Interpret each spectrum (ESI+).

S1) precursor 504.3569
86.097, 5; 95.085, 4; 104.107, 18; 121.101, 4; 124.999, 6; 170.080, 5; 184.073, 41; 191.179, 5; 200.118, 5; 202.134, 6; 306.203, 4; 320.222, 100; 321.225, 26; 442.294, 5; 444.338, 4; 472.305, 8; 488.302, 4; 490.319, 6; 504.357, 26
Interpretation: Small ions: 104.107 C5H14NO+, 86.097 C5H12N+. Commonly read as 104.107 (choline), though other structures fit. Elutes at 9.3 min.

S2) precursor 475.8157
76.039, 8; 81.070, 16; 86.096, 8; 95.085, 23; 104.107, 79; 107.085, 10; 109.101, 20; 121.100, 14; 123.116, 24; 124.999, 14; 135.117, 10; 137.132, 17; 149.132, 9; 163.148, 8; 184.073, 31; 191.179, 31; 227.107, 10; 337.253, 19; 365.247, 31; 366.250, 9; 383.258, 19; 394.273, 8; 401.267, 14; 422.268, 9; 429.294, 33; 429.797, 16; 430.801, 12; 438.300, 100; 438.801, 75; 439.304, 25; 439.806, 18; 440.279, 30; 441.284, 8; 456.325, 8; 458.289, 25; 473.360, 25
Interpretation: Small ions: 163.148 C12H19+, 149.132 C11H17+, 137.132 C10H17+, 135.117 C10H15+, 109.101 C8H13+, 107.085 C8H11+, 104.107 C5H14NO+, 95.085 C7H11+, 86.096 C5H12N+, 81.070 C6H9+, 76.039 C2H6NO2+. Commonly read as 104.107 (choline), though other structures fit. Elutes at 8.9 min.

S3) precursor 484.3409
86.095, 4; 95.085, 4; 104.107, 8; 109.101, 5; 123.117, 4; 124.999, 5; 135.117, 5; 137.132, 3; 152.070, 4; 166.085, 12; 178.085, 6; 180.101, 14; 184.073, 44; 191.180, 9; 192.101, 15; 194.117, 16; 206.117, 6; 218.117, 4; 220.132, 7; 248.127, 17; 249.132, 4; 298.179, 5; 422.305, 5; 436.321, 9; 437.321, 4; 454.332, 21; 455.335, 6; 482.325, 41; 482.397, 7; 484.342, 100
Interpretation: Candidate ion formulas, none certain: C30H46NO4+ 0.62. Under C30H46NO4+: assigned ions: 454.332 C29H44NO3+, 436.321 C29H42NO2+, 422.305 C28H40NO2+, 298.179 C19H24NO2+, 248.127 C14H18NO3+, 220.132 C13H18NO2+, 218.117 C13H16NO2+, 206.117 C12H16NO2+, 194.117 C11H16NO2+, 192.101 C11H14NO2+, 180.101 C10H14NO2+, 178.085 C10H12NO2+, 166.085 C9H12NO2+, 152.070 C8H10NO2+, 137.132 C10H17+, 135.117 C10H15+, 123.117 C9H15+, 109.101 C8H13+, 104.107 C5H14NO+, 95.085 C7H11+, 86.095 C5H12N+. Neutral losses: CH2O to 454.332. Elutes at 8.9 min.

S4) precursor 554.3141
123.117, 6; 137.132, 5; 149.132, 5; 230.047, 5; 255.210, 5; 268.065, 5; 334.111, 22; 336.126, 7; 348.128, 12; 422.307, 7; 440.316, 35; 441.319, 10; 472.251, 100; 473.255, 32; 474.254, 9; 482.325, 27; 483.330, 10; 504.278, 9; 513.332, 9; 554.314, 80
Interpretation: Small ions: 149.132 C11H17+, 137.132 C10H17+, 123.117 C9H15+. Elutes at 9.3 min.

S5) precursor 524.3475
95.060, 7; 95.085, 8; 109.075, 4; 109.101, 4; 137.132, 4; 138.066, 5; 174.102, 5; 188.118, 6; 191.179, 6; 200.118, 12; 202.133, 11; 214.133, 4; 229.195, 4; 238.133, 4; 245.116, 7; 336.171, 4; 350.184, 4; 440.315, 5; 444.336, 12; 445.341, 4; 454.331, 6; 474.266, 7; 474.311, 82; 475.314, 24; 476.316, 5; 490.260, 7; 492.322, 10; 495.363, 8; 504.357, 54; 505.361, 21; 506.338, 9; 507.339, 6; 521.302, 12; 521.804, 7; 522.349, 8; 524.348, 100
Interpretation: Neutral losses: H2O to 506.338, CH4O to 492.322. Small ions: 95.085 C7H11+. Elutes at 9.0 min.

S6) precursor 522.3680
95.060, 4; 95.085, 5 "C7H11+"; 109.076, 9 "C6H9N2+"; 109.102, 4 "C8H13+"; 123.116, 4 "C9H15+"; 135.116, 4 "C10H15+"; 137.133, 4 "C10H17+"; 142.056, 4; 174.102, 8 "C10H12N3+"; 188.117, 11 "C11H14N3+"; 191.179, 9; 200.118, 18 "C12H14N3+"; 201.121, 4; 202.134, 23 "C12H16N3+"; 214.133, 9 "C13H16N3+"; 238.132, 5 "C15H16N3+"; 240.148, 5 "C15H18N3+"; 444.337, 25 "C30H42N3+ loss of C2H6O3"; 445.341, 9; 454.332, 13 "C29H44NO3+ loss of C3H4N2"; 472.252, 14; 473.253, 4; 474.312, 23 "C30H40N3O2+ loss of C2H8O"; 475.313, 6; 490.262, 40; 491.265, 13; 492.323, 5 "C30H42N3O3+ loss of C2H6"; 504.358, 100 "C32H46N3O2+ loss of H2O"; 505.361, 35; 506.363, 5; 520.304, 4; 520.799, 23; 522.368, 5 "C32H48N3O3+ precursor"
Interpretation: Likely formula C32H47N3O3 ([M+H]+, ion C32H48N3O3+). Elutes at 8.9 min.

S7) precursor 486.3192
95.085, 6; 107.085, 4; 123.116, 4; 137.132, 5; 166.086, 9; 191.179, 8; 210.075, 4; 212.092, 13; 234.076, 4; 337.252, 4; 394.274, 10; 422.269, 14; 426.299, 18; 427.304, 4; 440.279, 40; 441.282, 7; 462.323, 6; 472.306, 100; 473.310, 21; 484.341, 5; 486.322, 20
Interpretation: Candidate ion formulas, none certain: C29H44NO5+ 0.40. Neutral losses: C2H6O to 440.279, C2H4O2 to 426.299. Small ions: 95.085 C7H11+. Elutes at 9.3 min.

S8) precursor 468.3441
86.096, 17 "C5H12N+"; 95.085, 7 "C7H11+"; 104.107, 87 "C5H14NO+"; 105.110, 7; 107.086, 3; 109.101, 4 "C8H13+"; 121.101, 4 "C9H13+"; 123.117, 3; 125.000, 24 "C2H6O4P+"; 137.131, 3; 152.071, 13 "C8H10NO2+"; 164.070, 4 "C9H10NO2+"; 166.063, 6 "C5H13NO3P+"; 166.086, 24 "C9H12NO2+"; 178.086, 12 "C10H12NO2+"; 178.123, 6 "C11H16NO+"; 180.102, 13 "C10H14NO2+"; 184.073, 43 "C5H15NO4P+"; 185.076, 3; 191.179, 12; 192.101, 5 "C11H14NO2+"; 204.101, 5; 206.116, 5 "C12H16NO2+"; 212.092, 31; 218.117, 4; 220.132, 4 "C13H18NO2+"; 234.113, 16; 266.154, 5; 284.167, 4; 408.292, 3; 422.305, 7 "C21H45NO5P+ loss of C2H6O"; 426.301, 60 "C20H45NO6P+ loss of C3H6"; 427.305, 12; 440.316, 17 "C21H47NO6P+ loss of C2H4"; 441.319, 5; 468.344, 100 "C23H51NO6P+ precursor"
Interpretation: Probably LPC O-15:0, C23H50NO6P, as [M+H]+. Elutes at 9.3 min.

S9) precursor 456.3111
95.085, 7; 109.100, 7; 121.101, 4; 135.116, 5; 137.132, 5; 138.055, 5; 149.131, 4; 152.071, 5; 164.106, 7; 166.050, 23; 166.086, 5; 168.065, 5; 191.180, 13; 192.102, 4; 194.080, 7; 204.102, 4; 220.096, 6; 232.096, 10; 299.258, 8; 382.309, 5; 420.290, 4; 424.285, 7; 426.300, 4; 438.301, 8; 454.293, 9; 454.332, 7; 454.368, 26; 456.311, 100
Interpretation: Neutral losses: H2O to 438.301, CH4O to 424.285, 2 H2O to 420.290, C2H2O3 to 382.309. Small ions: 152.071 C8H10NO2+, 137.132 C10H17+, 135.116 C10H15+, 121.101 C9H13+, 95.085 C7H11+. Elutes at 9.1 min.

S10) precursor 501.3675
95.086, 3; 104.106, 7 "C5H14NO+"; 152.070, 7 "C8H10NO2+"; 166.085, 3; 178.086, 8 "C10H12NO2+"; 180.101, 12 "C10H14NO2+"; 182.080, 3; 184.073, 3; 191.179, 11; 192.102, 4 "C11H14NO2+"; 206.117, 3; 234.113, 9 "C13H16NO3+"; 264.122, 4; 422.306, 8 "C28H40NO2+ loss of C2H9NO2"; 440.316, 98 "C28H42NO3+ loss of C2H7NO"; 441.319, 31; 442.318, 6; 455.327, 3; 469.342, 4 "C29H45N2O3+ loss of CH4O"; 470.326, 100 "C29H44NO4+ loss of CH5N"; 471.330, 32; 472.332, 6; 481.390, 3; 498.325, 4; 498.356, 10; 499.318, 4; 499.357, 6
Interpretation: Best ion formula, uncertain: C30H49N2O4+. Elutes at 8.9 min.

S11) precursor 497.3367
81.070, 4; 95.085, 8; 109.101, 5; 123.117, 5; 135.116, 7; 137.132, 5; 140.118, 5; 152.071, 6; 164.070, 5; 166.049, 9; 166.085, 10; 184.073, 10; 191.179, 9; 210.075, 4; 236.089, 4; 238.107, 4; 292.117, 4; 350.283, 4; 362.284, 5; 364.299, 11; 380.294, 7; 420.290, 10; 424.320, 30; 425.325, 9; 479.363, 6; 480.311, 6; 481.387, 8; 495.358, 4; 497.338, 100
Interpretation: Candidate ion formulas, none certain: C30H45N2O4+ 0.68. Under C30H45N2O4+: peaks explained: 480.311 C30H42NO4+, 424.320 C28H42NO2+, 420.290 C28H38NO2+, 380.294 C26H38NO+, 364.299 C26H38N+, 362.284 C26H36N+, 350.283 C25H36N+, 238.107 C12H16NO4+, 236.089 C12H14NO4+, 210.075 C10H12NO4+, 166.085 C9H12NO2+, 166.049 C8H8NO3+, 164.070 C9H10NO2+, 152.071 C8H10NO2+, 137.132 C10H17+, 135.116 C10H15+, 123.117 C9H15+, 109.101 C8H13+, 95.085 C7H11+, 81.070 C6H9+. Neutral losses: NH3 to 480.311. Elutes at 9.1 min.

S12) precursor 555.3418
95.085, 2; 152.070, 3; 166.086, 4; 178.086, 3; 180.102, 4 "C10H14NO2+"; 191.179, 3; 192.101, 3; 216.102, 3; 420.290, 4; 422.305, 30 "C28H40NO2+"; 423.309, 8; 436.322, 3; 440.316, 24 "C28H42NO3+"; 441.319, 7; 472.252, 3; 480.310, 4; 482.326, 100 "C30H44NO4+ loss of C2H3NO2"; 483.330, 29; 484.332, 6; 513.332, 4 "C30H45N2O5+ loss of C2H2O"; 555.343, 13 "C32H47N2O6+ precursor"
Interpretation: Best ion formula, uncertain: C32H47N2O6+. Elutes at 9.1 min.

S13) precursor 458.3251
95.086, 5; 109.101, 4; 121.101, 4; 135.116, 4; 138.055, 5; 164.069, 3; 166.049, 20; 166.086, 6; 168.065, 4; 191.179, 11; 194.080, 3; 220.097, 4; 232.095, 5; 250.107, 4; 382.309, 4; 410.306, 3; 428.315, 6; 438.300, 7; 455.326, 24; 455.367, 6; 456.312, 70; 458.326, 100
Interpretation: Small ions: 121.101 C9H13+, 109.101 C8H13+, 95.086 C7H11+. Elutes at 9.0 min.

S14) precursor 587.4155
70.065, 14 "C4H8N+"; 112.087, 21 "C5H10N3+"; 114.102, 3 "C5H12N3+"; 191.180, 3; 366.280, 4 "C25H36NO+"; 418.311, 3; 419.351, 3 "C27H47O3+"; 435.341, 5; 440.317, 18 "C28H42NO3+"; 441.320, 6; 460.332, 5 "C30H42N3O+"; 470.327, 19 "C29H44NO4+"; 471.331, 5; 477.358, 10; 478.365, 3; 495.369, 5 "C30H47N4O2+ loss of C3H8O3"; 527.396, 3 "C31H51N4O3+ loss of C2H4O2"; 537.381, 25 "C32H49N4O3+ loss of CH6O2"; 538.383, 10; 569.409, 5 "C33H53N4O4+ loss of H2O"; 584.414, 12; 585.356, 3; 585.410, 4; 587.417, 100
Interpretation: Likely formula C33H54N4O5 ([M+H]+, ion C33H55N4O5+). Elutes at 9.1 min.

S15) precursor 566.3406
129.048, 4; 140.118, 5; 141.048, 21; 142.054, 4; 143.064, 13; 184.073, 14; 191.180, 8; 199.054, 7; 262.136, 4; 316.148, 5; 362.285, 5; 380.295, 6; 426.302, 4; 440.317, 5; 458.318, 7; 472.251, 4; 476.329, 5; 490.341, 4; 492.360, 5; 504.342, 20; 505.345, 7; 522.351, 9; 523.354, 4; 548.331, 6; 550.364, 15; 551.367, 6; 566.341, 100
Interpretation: Neutral losses: H2O to 548.331, CO2 to 522.351. Elutes at 9.2 min.

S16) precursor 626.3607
129.047, 3; 141.048, 22 "C6H9N2S+"; 143.063, 5 "C6H11N2S+"; 155.063, 3; 186.102, 6 "C11H12N3+"; 187.110, 4; 191.178, 6; 199.053, 5; 212.118, 5 "C13H14N3+"; 213.124, 3; 227.141, 6; 248.121, 3; 257.226, 3; 260.121, 3; 262.137, 7 "C14H20N3S+"; 290.132, 3; 292.112, 7; 362.285, 5; 363.289, 3; 456.337, 4; 457.342, 3; 479.376, 4; 504.340, 50; 505.344, 18; 506.341, 4; 520.335, 4; 548.330, 13 "C33H46N3O2S+ loss of C2H6O3"; 549.332, 4; 564.326, 47 "C33H46N3O3S+ loss of C2H6O2"; 565.328, 16; 566.330, 6; 608.352, 100 "C35H50N3O4S+ loss of H2O"; 609.354, 40; 610.356, 10; 624.349, 5; 626.361, 5 "C35H52N3O5S+ precursor"
Interpretation: Best ion formula, uncertain: C35H52N3O5S+. Elutes at 9.2 min.

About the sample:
Source: Hyrtios (sponge)
Sample: method: C18 reversed phase, positive ESI, Bruker ImpactII Qq-TOF; setting: Solomon Islands; material: frozen sponge tissue; extract: dichloromethane-methanol (1:1)
Dataset: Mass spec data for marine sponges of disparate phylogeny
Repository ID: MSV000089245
